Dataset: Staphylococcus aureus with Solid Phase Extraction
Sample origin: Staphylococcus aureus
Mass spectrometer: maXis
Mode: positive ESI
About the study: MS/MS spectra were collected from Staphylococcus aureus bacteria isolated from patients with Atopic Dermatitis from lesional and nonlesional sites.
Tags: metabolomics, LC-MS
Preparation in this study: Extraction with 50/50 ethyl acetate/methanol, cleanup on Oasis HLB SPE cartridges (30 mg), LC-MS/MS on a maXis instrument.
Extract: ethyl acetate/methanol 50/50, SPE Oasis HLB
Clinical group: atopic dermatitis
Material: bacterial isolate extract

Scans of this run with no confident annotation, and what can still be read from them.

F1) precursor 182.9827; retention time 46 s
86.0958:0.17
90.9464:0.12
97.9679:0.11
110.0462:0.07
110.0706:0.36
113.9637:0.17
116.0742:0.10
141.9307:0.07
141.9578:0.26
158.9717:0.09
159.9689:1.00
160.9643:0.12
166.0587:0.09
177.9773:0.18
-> Likely inorganic or metal-containing ion. This scan alone may not settle the call.

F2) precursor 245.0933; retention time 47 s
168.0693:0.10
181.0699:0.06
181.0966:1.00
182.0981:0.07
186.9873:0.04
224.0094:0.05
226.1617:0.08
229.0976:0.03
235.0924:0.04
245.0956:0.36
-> Likely formula C10H16N2O3S ([M+H]+, ion C10H17N2O3S+). This scan alone may not settle the call.
Peak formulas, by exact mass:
- 245.0956 C10H17N2O3S+ precursor
- 181.0966 C9H13N2O2+
- 168.0693 C5H14NO3S+

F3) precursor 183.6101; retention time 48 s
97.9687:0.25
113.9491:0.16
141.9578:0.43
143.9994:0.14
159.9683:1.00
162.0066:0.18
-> Likely inorganic or metal-containing ion. This scan alone may not settle the call.

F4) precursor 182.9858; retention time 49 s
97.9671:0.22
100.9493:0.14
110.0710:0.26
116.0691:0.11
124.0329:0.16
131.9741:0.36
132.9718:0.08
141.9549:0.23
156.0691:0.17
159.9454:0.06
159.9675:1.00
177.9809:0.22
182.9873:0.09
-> Likely inorganic or metal-containing ion.

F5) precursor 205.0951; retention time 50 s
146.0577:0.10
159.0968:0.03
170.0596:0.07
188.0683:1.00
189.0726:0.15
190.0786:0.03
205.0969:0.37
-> Likely Tryptophan, NC(Cc1c[nH]c2ccccc12)C(=O)O (C11H12N2O2, [M+H]+). This scan alone may not settle the call.
Peak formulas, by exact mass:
- 205.0969 C11H13N2O2+ precursor
- 188.0683 C11H10NO2+
- 170.0596 C11H8NO+
- 146.0577 C9H8NO+
Chance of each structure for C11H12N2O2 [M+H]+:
- Tryptophan, NC(Cc1c[nH]c2ccccc12)C(=O)O: 70%
- none of these: 30%

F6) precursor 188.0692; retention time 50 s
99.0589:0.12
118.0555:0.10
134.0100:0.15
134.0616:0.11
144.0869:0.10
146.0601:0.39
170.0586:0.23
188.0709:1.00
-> The ion is C11H10NO2+. This scan alone may not settle the call.
Peak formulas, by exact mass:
- 188.0709 C11H10NO2+ precursor
- 170.0586 C11H8NO+
- 146.0601 C9H8NO+

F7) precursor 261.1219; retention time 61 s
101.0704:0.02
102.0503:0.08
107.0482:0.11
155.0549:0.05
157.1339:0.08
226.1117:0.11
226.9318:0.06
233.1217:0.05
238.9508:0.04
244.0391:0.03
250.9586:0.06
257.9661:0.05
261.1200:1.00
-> Ion formula probably C14H17N2O3+. This scan alone may not settle the call.

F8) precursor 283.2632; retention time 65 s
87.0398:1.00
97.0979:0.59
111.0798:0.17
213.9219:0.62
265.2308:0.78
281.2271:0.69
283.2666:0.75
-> Ion formula probably C18H35O2+. This scan alone may not settle the call.

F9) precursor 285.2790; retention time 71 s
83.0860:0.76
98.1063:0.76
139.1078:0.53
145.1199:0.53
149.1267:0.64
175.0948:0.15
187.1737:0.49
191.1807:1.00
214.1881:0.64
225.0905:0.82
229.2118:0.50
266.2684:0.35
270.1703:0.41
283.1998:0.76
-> Low-mass fragments fit 83.0860 C6H11+.

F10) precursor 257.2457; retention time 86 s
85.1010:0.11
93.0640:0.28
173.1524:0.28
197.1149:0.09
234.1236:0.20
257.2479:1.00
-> Ion formula probably C16H33O2+. This scan alone may not settle the call.

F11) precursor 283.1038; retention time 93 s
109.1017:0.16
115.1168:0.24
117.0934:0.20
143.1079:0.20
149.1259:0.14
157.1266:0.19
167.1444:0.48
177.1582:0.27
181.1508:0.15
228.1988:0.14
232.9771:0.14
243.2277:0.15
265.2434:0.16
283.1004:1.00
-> Low-mass fragments fit 143.1079 C8H15O2+, 109.1017 C8H13+.

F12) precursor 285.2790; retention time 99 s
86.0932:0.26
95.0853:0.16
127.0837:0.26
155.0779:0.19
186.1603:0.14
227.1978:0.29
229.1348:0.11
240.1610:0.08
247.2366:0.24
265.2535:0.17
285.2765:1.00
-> Ion formula probably C18H37O2+. This scan alone may not settle the call.

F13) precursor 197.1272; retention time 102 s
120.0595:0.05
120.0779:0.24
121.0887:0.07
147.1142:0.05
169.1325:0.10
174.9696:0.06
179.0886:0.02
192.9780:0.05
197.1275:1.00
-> The ion is C10H17N2O2+. This scan alone may not settle the call.

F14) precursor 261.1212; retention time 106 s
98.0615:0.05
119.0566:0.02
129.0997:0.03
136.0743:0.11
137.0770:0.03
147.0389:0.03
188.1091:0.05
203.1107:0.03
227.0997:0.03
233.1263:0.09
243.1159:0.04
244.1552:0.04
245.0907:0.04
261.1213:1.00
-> The ion is C14H17N2O3+. This scan alone may not settle the call.

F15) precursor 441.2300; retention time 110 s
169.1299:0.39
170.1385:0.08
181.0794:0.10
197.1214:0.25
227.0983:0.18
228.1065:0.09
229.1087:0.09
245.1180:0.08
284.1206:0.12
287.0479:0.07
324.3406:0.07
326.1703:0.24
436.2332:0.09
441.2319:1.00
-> Likely formula C20H32N4O7 ([M+H]+, ion C20H33N4O7+). This scan alone may not settle the call.
Peak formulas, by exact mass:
- 441.2319 C20H33N4O7+ precursor
- 326.1703 C15H24N3O5+
- 284.1206 C12H18N3O5+
- 245.1180 C15H17O3+
- 228.1065 C7H18NO7+
- 227.0983 C5H15N4O6+
- 197.1214 C5H17N4O4+
- 181.0794 C5H13N2O5+
